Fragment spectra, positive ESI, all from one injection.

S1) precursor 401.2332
strong (>30%): 205.195 [C15H25+] 87.044 [C4H7O2+] 149.133 [C11H17+] 355.227 [C23H31O3+] 161.118 [C8H17O3+] 327.232 [C22H31O2+] 309.221 [C22H29O+]
medium (5-30%): 95.086 [C7H11+] 109.101 [C8H13+] 121.101 [C9H13+] 147.117 [C11H15+] 203.180 [C15H23+] 135.117 [C10H15+] 223.206 [C15H27O+] 281.226 [C21H29+] 107.086 [C8H11+] 201.112 [C10H17O4+] 81.070 [C6H9+] 337.217 [C23H29O2+] 401.234 [C24H33O5+ (precursor)] 123.117 [C9H15+] 93.070 [C7H9+]
What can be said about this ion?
Tentative composition C24H33O5+. tR 284 s.
Chance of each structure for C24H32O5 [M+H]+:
CC(C)C1=CC23CCC4C(C)(C(=O)O)CCCC4(C)C2CC1C1C(=O)OC(=O)C13, p=0.14
CC(C)C1=CC23CCC4C(C)(OC=O)CCCC4(C)C2CC1C1C(=O)OC(=O)C13, p=0.04
not listed, p=0.82

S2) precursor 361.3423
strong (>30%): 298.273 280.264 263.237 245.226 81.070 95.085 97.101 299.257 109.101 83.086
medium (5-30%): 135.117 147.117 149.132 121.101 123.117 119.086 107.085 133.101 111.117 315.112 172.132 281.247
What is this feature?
Formula candidates: C20H45N2O3+ 0.18. By mass alone: 149.132 C11H17+, 147.117 C11H15+, 135.117 C10H15+, 133.101 C10H13+, 123.117 C9H15+, 121.101 C9H13+, 119.086 C9H11+, 111.117 C8H15+, 109.101 C8H13+, 107.085 C8H11+, 97.101 C7H13+, 95.085 C7H11+, 83.086 C6H11+, 81.070 C6H9+. tR 279 s.

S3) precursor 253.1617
strong (>30%): 253.162 [C15H25OS+ (precursor)] 119.086 [C9H11+]
medium (5-30%): 95.086 [C7H11+] 81.070 [C6H9+] 105.070 [C8H9+] 203.180 [C15H23+] 109.101 [C8H13+] 147.117 [C11H15+] 133.101 [C10H13+] 121.101 [C9H13+] 123.117 [C9H15+]
weak (<5%): 149.133 [C11H17+] 161.133 [C12H17+] 107.086 [C8H11+] 83.086 [C6H11+] 217.195 93.070 [C7H9+] 97.101 [C7H13+] 137.133 [C10H17+] 135.117 [C10H15+] 163.148 [C12H19+] 235.206
Best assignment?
Tentative composition C15H25OS+. tR 283 s.

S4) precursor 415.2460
strong (>30%): 199.073 [C6H16O5P+] 125.000 [C2H6O4P+] 299.161 [C12H28O6P+] 101.096 [C6H13O+]
medium (5-30%): 143.010 [C2H8O5P+] 83.086 [C6H11+] 98.984 [H4O4P+] 225.089 [C8H18O5P+] 243.099 [C8H20O6P+] 315.156 [C12H28O7P+] 415.246 [C18H40O8P+ (precursor)] 119.086 [C9H11+] 215.068 [C6H16O6P+] 137.096 [C9H13O+] 199.135
weak (<5%): 169.026 [C4H10O5P+] 200.136 297.145 141.091 138.100 109.101 143.070
Annotation?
Likely bis(2-butoxyethyl) 2-(3-hydroxybutoxy)ethyl phosphate, CCCCOCCOP(=O)(OCCOCCCC)OCCOCCC(C)O or a close isomer (C18H39O8P, [M+H]+). tR 282 s.
Chance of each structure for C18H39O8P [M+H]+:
bis(2-butoxyethyl) 2-(3-hydroxybutoxy)ethyl phosphate, CCCCOCCOP(=O)(OCCOCCCC)OCCOCCC(C)O, p=0.24
bis(2-butoxyethyl) 2-(4-hydroxybutoxy)ethyl phosphate, CCCCOCCOP(=O)(OCCOCCCC)OCCOCCCCO, p=0.10
bis(2-butoxyethyl) 2-(2-hydroxybutoxy)ethyl phosphate, CCCCOCCOP(=O)(OCCOCCCC)OCCOCC(O)CC (in silico), p=0.05
bis(2-butoxyethyl) 2-(1-hydroxybutoxy)ethyl phosphate, CCCCOCCOP(=O)(OCCOCCCC)OCCOC(O)CCC, p=0.03
not listed, p=0.58

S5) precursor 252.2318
strong (>30%): 95.086 [C7H11+] 81.070 [C6H9+] 217.195 [C16H25+] 98.984 252.232 [C16H30NO+ (precursor)] 235.205 [C16H27O+] 109.101 [C8H13+] 133.101 [C10H13+] 123.117 [C9H15+] 83.086 [C6H11+]
medium (5-30%): 147.117 119.086 [C9H11+] 161.133 100.076 [C5H10NO+] 121.101 [C9H13+] 135.117 [C10H15+] 151.148 [C11H19+] 107.085 [C8H11+] 137.132 [C10H17+] 91.054 [C7H7+] 105.070 [C8H9+] 93.070 [C7H9+]
What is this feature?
Tentatively the lipid FA 16:2 amide (C16H29NO, [M+H]+). tR 278 s.

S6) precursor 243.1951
strong (>30%): 243.196 [C14H27O3+ (precursor)] 127.112 [C8H15O+] 99.080 [C6H11O+] 81.070 [C6H9+] 109.101 [C8H13+]
medium (5-30%): 95.086 [C7H11+] 189.164 [C14H21+] 225.128 123.117 [C9H15+] 83.086 [C6H11+] 226.180 97.101 [C7H13+] 207.174 [C14H23O+] 183.117 147.117 [C11H15+] 133.102 [C10H13+] 119.086 [C9H11+] 145.122 [C8H17O2+] 225.166
weak (<5%): 85.065 [C5H9O+] 180.175 107.085 [C8H11+]
What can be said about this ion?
Ion C14H27O3+, likely [M+H]+ of C14H26O3; structure open. tR 283 s.
Chance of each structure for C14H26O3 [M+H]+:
9-oxotetradecanoic acid, CCCCCC(=O)CCCCCCCC(=O)O, p=0.29
13-keto myristic acid, CC(=O)CCCCCCCCCCCC(=O)O, p=0.04
not listed, p=0.67

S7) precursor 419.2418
strong (>30%): 355.227 [C23H31O3+] 327.232 [C22H31O2+] 373.238 [C23H33O4+] 401.232 [C24H33O5+]
medium (5-30%): 309.221 [C22H29O+] 281.226 [C21H29+] 337.216 [C23H29O2+] 121.101 [C9H13+] 273.148 [C17H21O3+] 147.117 [C11H15+] 193.122 [C12H17O2+] 419.240 [C24H35O6+ (precursor)] 95.086 [C7H11+] 173.133 [C13H17+] 109.101 [C8H13+] 383.222 [C24H31O4+] 135.117 [C10H15+] 175.148 [C13H19+] 219.138 [C14H19O2+] 107.086 [C8H11+] 161.133 [C12H17+]
weak (<5%): 119.086 [C9H11+]
Best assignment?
[M+H]+ of C24H34O6; a weak lead is CC(C)C1=CC23CCC4C(C)(C(=O)O)CCCC4(C)C2CC1C(C(=O)O)C3C(=O)O or something close to it. tR 281 s.
Chance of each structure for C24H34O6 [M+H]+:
CC(C)C1=CC23CCC4C(C)(C(=O)O)CCCC4(C)C2CC1C(C(=O)O)C3C(=O)O, p=0.37
CC(C)C1=CC23CCC4C(C)(C(=O)O)CCCC4(C)C2CC1C(OC=O)C3C(=O)O, p=0.08
CC(C)C12C=C3C(CC4C(C)(C(=O)O)CCCC4(C)C3CC1)C(C(=O)O)C2C(=O)O, p=0.05
not listed, p=0.50

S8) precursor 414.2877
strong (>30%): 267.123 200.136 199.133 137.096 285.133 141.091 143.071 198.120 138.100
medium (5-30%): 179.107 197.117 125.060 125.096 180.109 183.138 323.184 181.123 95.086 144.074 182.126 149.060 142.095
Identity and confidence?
By mass alone: 95.086 C7H11+. tR 278 s.

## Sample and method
Organism: Amycolatopsis
MS platform: Q-Exactive
Study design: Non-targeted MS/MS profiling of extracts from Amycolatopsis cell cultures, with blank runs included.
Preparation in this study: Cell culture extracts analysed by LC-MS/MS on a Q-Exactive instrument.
Method: Q-Exactive LC-MS/MS
Material: cell culture extract
Study: Amycolatopsis Extracts
MassIVE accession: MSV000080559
